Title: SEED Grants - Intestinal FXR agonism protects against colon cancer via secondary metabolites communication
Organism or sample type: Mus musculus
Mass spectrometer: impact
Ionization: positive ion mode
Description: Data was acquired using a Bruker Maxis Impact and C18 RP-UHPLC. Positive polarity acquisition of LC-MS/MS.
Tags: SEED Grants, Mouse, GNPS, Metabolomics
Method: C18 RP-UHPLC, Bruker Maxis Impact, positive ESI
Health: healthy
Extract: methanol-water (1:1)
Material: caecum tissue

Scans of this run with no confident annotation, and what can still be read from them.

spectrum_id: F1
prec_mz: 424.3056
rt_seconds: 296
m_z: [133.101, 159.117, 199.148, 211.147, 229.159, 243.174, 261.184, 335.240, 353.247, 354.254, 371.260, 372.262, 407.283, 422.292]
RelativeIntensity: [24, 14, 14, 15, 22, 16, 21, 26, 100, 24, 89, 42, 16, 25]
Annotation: The ion is C24H42NO5+. A better scan would help confirm this.

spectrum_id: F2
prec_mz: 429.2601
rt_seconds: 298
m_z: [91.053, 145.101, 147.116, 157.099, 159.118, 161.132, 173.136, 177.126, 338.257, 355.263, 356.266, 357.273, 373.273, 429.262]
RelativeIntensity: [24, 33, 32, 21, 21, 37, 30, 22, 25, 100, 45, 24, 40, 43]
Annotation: Main product ions: 355.263 C24H35O2+, 161.132 C12H17+. Ion formula probably C24H38NaO5+.

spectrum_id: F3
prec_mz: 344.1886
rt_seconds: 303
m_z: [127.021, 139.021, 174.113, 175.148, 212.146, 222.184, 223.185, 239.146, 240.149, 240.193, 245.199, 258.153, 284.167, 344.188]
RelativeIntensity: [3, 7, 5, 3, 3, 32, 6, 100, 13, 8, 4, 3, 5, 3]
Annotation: Ion formula probably C17H30NO4S+.

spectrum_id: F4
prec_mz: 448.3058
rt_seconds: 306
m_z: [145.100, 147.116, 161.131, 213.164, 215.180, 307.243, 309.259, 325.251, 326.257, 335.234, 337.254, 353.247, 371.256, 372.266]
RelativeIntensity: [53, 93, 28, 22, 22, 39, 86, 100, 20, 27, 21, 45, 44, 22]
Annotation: Assigned ions: 353.247 C24H33O2+, 325.251 C23H33O+, 147.116 C11H15+, 145.100 C11H13+. Likely formula C26H41NO5 ([M+H]+, ion C26H42NO5+).
Ranked candidates for C26H41NO5 [M+H]+: CC(CCC(=O)NCC(=O)O)C1CCC2C3CCC4CC(O)CCC4(C)C3CC(=O)C12C (in silico) 0.16 | other 0.84

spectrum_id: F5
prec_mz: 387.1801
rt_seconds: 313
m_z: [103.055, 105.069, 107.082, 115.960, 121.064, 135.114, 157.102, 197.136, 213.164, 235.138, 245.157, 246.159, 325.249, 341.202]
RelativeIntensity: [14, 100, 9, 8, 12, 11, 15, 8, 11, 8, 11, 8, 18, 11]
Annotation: Tentatively Cc1ccc(C2OC3COC(c4ccc(C)cc4)OC3C(C(O)CO)O2)cc1 (C22H26O6, [M+H]+).
Ranked candidates for C22H26O6 [M+H]+: Cc1ccc(C2OC3COC(c4ccc(C)cc4)OC3C(C(O)CO)O2)cc1 0.60 | Cc1cccc(C2OC3COC(c4cccc(C)c4)OC3C(C(O)CO)O2)c1 0.05 | other 0.35

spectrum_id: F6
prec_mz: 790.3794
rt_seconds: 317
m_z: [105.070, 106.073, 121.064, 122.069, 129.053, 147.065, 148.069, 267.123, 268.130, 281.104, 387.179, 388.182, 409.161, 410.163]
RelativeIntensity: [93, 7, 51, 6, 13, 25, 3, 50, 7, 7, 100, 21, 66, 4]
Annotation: Tentatively Cc1ccc(C2OC3COC(c4ccc(C)cc4)OC3C(C(O)CO)O2)cc1 (C22H26O6, [2M+NH4]+). This ion alone may not settle the call.

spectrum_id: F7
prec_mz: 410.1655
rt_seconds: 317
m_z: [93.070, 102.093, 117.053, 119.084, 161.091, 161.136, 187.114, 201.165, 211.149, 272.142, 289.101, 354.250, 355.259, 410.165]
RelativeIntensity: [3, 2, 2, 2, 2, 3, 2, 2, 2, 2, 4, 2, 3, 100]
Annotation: Ion formula probably C22H26NaO6+. What was isolated is the M+1 isotope of that ion.

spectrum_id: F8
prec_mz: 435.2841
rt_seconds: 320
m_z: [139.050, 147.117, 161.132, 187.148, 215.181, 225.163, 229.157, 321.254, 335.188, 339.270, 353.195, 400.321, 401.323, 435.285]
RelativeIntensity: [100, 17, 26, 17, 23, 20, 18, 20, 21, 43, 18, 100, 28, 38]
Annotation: Ion formula probably C24H39N2O5+. A better scan would help confirm this.

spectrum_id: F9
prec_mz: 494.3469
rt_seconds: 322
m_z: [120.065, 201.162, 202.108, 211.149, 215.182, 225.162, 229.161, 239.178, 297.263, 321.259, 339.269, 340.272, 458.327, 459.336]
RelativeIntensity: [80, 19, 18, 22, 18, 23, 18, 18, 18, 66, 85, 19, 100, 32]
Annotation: Losses from the precursor: 2 H2O to 458.327. [M+H]+ of C28H47NO6: Thr-DCA, CC(O)C(NC(=O)CCC(C)C1CCC2C3CCC4CC(O)CCC4(C)C3CC(O)C12C)C(=O)O, or an isomer much like it.

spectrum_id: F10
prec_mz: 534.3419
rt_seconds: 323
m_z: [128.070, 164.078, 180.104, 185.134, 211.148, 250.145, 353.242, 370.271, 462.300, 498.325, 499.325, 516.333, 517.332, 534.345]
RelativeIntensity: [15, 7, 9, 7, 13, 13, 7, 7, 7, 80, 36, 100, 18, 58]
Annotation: Main product ions: 516.333 C30H46NO6+, 462.300 C30H40NO3+, 211.148 C16H19+, 128.070 C6H10NO2+. The ion is C30H48NO7+.

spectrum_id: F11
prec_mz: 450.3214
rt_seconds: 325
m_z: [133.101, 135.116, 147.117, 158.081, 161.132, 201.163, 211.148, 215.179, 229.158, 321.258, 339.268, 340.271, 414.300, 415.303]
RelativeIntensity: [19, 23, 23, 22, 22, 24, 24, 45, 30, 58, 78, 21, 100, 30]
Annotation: Losses from the precursor: 2 H2O to 414.300. Likely Glycoursodeoxycholic acid, CC(CCC(=O)NCC(=O)O)C1CCC2C3C(O)CC4CC(O)CCC4(C)C3CCC12C (C26H43NO5, [M+H]+). Class: Steroids and steroid derivatives.
Ranked candidates for C26H43NO5 [M+H]+: Glycoursodeoxycholic acid, CC(CCC(=O)NCC(=O)O)C1CCC2C3C(O)CC4CC(O)CCC4(C)C3CCC12C 0.82 | glycodeoxycholic acid, CC(CCC(=O)NCC(=O)O)C1CCC2C3CCC4CC(O)CCC4(C)C3CC(O)C12C 0.03 | other 0.15

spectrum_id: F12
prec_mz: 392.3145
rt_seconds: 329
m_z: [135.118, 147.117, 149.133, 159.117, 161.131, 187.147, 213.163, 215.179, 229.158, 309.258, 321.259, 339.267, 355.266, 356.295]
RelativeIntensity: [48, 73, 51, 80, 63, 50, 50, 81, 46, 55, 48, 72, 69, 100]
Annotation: Tentatively CC(CCC(N)=O)C1CCC2C3CCC4CC(O)CCC4(C)C3CC(O)C12C or a related isomer (C24H41NO3, [M+H]+). Class: Steroids and steroid derivatives. A better scan would help confirm this.
Ranked candidates for C24H41NO3 [M+H]+: CC(CCC(N)=O)C1CCC2C3CCC4CC(O)CCC4(C)C3CC(O)C12C 0.31 | CC(CCC(N)=O)C1CCC2C3C(O)CC4CC(O)CCC4(C)C3CCC12C 0.09 | other 0.60

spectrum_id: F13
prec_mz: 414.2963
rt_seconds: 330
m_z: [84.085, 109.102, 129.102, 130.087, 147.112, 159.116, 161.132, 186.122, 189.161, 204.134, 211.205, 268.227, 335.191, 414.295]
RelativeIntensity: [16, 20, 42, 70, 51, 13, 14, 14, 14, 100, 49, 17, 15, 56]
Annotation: Ion formula probably C24H41NNaO3+. This ion alone may not settle the call.

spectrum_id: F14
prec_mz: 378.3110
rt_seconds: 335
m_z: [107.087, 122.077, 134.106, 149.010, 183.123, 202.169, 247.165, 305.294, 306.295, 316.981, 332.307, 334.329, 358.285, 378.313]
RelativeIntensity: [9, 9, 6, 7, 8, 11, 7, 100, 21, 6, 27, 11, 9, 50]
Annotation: Ion formula probably C22H40N3O2+.

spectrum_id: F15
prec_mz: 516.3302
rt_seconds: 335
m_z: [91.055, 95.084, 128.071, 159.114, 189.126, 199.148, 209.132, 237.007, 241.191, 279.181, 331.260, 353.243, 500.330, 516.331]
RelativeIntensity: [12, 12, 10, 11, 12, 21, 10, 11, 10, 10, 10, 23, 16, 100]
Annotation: Ion formula probably C30H46NO6+. A better scan would help confirm this.

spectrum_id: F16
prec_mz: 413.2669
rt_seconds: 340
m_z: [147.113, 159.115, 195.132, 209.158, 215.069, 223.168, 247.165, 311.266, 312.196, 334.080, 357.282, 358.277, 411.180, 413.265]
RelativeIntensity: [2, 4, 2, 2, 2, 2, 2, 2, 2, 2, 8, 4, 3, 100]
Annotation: The ion is C24H38NaO4+. A better scan would help confirm this.

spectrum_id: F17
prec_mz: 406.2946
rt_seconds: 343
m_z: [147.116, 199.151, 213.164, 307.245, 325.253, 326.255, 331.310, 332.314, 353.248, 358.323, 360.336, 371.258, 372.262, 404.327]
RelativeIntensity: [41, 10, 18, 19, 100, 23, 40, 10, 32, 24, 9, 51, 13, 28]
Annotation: Losses from the precursor: H2O + NH3 to 371.258. Peaks explained: 371.258 C24H35O3+, 325.253 C23H33O+, 147.116 C11H15+. Tentatively 3,12-Diketocholanic acid, CC(CCC(=O)O)C1CCC2C3CCC4CC(=O)CCC4(C)C3CC(=O)C12C (C24H36O4, [M+NH4]+).
Ranked candidates for C24H36O4 [M+NH4]+: 3,12-Diketocholanic acid, CC(CCC(=O)O)C1CCC2C3CCC4CC(=O)CCC4(C)C3CC(=O)C12C 0.51 | 3,7-Diketocholanic acid, CC(CCC(=O)O)C1CCC2C3C(=O)CC4CC(=O)CCC4(C)C3CCC12C 0.03 | other 0.46

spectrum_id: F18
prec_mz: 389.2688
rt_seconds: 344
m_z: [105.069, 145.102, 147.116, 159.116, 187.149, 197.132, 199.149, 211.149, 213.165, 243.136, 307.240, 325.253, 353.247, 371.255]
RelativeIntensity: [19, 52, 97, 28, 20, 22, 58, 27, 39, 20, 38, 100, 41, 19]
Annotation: Losses from the precursor: 2 H2O to 353.247, CH2O2 + H2O to 325.253. Peaks explained: 353.247 C24H33O2+, 325.253 C23H33O+, 307.240 C23H31+, 211.149 C16H19+, 159.116 C12H15+, 147.116 C11H15+. Tentatively 3,12-Diketocholanic acid, CC(CCC(=O)O)C1CCC2C3CCC4CC(=O)CCC4(C)C3CC(=O)C12C (C24H36O4, [M+H]+). Class: Steroids and steroid derivatives.
Ranked candidates for C24H36O4 [M+H]+: 3,12-Diketocholanic acid, CC(CCC(=O)O)C1CCC2C3CCC4CC(=O)CCC4(C)C3CC(=O)C12C 0.68 | 7,12-Dioxo-5beta-cholan-24-oic acid, CC(CCC(=O)O)C1CCC2C3C(=O)CC4CCCCC4(C)C3CC(=O)C12C 0.03 | other 0.29

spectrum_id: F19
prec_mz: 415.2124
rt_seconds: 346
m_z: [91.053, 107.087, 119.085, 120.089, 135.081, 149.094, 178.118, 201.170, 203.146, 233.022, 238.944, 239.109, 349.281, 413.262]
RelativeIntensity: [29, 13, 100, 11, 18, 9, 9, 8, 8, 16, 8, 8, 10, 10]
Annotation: Likely formula C24H30O6 ([M+H]+, ion C24H31O6+). A better scan would help confirm this.

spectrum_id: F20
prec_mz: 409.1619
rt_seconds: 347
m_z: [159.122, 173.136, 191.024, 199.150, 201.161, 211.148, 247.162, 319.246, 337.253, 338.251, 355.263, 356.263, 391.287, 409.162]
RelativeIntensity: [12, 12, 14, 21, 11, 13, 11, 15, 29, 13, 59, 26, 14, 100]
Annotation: Ion formula probably C22H26NaO6+. A better scan would help confirm this. Much of the strong signal is not assigned to this ion.

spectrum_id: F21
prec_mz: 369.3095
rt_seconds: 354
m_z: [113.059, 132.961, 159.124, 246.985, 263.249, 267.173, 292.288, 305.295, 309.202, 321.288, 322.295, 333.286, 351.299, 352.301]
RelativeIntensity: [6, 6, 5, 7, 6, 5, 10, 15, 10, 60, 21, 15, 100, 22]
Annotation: Losses from the precursor: H2O to 351.299. Ion formula probably C21H41N2O3+. A better scan would help confirm this.

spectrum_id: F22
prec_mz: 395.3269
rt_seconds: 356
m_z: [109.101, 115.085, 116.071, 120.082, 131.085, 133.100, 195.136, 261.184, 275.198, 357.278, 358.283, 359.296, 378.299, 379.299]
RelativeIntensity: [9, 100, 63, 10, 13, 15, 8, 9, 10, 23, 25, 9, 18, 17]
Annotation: Losses from the precursor: NH3 to 378.299. The ion is C23H43N2O3+. Much of the strong signal is not assigned to this ion.

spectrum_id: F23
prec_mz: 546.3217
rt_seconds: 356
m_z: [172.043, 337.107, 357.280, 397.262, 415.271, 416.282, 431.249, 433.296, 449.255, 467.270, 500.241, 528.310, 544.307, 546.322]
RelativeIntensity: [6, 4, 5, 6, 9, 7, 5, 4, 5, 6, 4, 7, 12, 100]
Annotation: Losses from the precursor: H2O to 528.310. Ion formula probably C29H49NNaO5S+. Class: Steroids and steroid derivatives.

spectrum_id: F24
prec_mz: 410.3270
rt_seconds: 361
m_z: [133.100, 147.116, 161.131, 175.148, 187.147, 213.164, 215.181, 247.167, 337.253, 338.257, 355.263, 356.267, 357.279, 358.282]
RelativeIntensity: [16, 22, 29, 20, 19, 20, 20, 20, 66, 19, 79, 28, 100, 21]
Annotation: [M+NH4]+ of C24H40O4; probably Deoxycholic acid, CC(CCC(=O)O)C1CCC2C3CCC4CC(O)CCC4(C)C3CC(O)C12C or a near isomer.

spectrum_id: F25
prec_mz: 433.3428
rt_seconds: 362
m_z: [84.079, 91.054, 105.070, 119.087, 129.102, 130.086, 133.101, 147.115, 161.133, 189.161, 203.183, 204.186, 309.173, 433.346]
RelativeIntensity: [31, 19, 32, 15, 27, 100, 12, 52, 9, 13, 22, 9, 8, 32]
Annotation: Tentatively the lipid FA 20:4 amide of lysine (C26H44N2O3, [M+H]+). A better scan would help confirm this.

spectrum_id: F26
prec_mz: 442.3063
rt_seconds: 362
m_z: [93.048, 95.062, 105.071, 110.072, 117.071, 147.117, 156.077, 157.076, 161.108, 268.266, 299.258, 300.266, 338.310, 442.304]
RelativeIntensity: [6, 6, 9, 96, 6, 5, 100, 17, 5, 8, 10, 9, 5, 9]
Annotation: Assigned ions: 299.258 C18H35O3+, 157.076 C10H9N2+, 156.077 C6H10N3O2+, 110.072 C5H8N3+. Tentatively His-C20:4, CCCCCC=CCC=CCC=CCC=CCCCC(=O)NC(Cc1ncc[nH]1)C(=O)O or a related isomer (C26H39N3O3, [M+H]+). Class: Carboxylic acids and derivatives.

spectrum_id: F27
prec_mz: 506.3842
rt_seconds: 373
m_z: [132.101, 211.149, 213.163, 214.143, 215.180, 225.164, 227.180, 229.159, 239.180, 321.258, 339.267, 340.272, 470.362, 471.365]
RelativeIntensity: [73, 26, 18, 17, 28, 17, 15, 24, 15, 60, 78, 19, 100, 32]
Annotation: Losses from the precursor: 2 H2O to 470.362. [M+H]+ of C30H51NO5; probably leucinodeoxycholic acid, CC(C)CC(NC(=O)CCC(C)C1CCC2C3CCC4CC(O)CCC4(C)C3CC(O)C12C)C(=O)O or a near isomer. Class: Steroids and steroid derivatives.
Ranked candidates for C30H51NO5 [M+H]+: leucinodeoxycholic acid, CC(C)CC(NC(=O)CCC(C)C1CCC2C3CCC4CC(O)CCC4(C)C3CC(O)C12C)C(=O)O 0.75 | Ile-DCA, CCC(C)C(NC(=O)CCC(C)C1CCC2C3CCC4CC(O)CCC4(C)C3CC(O)C12C)C(=O)O 0.03 | other 0.22

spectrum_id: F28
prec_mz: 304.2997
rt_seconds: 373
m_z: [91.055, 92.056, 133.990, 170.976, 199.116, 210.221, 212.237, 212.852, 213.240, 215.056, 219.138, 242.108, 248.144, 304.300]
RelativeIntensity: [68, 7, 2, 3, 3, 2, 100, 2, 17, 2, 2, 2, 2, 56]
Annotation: [M]+ of C21H38N; probably Benzododecinium, CCCCCCCCCCCC[N+](C)(C)Cc1ccccc1 or a near isomer. A better scan would help confirm this.
Ranked candidates for C21H38N [M]+: Benzododecinium, CCCCCCCCCCCC[N+](C)(C)Cc1ccccc1 0.90 | other 0.10

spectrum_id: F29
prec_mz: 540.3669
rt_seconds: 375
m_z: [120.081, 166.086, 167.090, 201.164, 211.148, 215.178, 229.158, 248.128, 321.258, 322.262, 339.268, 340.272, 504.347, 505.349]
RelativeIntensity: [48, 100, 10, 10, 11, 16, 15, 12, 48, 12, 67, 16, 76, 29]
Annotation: Losses from the precursor: 2 H2O to 504.347. Peaks explained: 504.347 C33H46NO3+, 339.268 C24H35O+, 166.086 C9H12NO2+. Likely Phe-DCA, CC(CCC(=O)NC(Cc1ccccc1)C(=O)O)C1CCC2C3CCC4CC(O)CCC4(C)C3CC(O)C12C (C33H49NO5, [M+H]+). Class: Steroids and steroid derivatives.
Ranked candidates for C33H49NO5 [M+H]+: Phe-DCA, CC(CCC(=O)NC(Cc1ccccc1)C(=O)O)C1CCC2C3CCC4CC(O)CCC4(C)C3CC(O)C12C 0.73 | Phenylalanine conjugated chenodeoxycholic acid, CC(CCC(=O)NC(Cc1ccccc1)C(=O)O)C1CCC2C3C(O)CC4CC(O)CCC4(C)C3CCC12C 0.04 | other 0.23
